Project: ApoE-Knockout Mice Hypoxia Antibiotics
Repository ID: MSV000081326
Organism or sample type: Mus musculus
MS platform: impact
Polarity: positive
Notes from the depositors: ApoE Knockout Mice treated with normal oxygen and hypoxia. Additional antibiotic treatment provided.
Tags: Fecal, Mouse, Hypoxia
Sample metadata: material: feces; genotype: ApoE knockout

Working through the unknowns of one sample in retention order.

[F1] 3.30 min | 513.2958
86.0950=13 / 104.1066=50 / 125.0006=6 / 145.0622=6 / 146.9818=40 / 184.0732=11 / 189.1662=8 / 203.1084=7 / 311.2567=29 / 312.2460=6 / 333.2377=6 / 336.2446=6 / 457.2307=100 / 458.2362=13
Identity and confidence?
Small ions: 104.1066 C5H14NO+. Formula: undetermined. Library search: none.

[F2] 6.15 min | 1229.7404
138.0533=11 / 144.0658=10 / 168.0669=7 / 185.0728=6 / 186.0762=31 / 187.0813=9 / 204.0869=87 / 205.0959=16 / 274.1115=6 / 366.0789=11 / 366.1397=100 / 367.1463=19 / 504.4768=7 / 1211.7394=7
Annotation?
Assigned ions: 366.1397 C14H24NO10+, 204.0869 C8H14NO5+, 186.0762 C8H12NO4+. Best ion formula, uncertain: C59H109N2O24+.

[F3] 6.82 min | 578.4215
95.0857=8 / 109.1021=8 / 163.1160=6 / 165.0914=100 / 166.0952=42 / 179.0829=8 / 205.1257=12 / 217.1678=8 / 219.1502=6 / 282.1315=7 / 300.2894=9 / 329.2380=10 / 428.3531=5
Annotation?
Small ions: 109.1021 C8H13+, 95.0857 C7H11+. Formula: undetermined. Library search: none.

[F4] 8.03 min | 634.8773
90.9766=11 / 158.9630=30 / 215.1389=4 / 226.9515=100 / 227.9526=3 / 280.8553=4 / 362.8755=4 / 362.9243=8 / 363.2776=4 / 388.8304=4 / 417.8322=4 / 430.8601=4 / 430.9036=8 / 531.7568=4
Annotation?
Reads as inorganic or metal-containing ion.
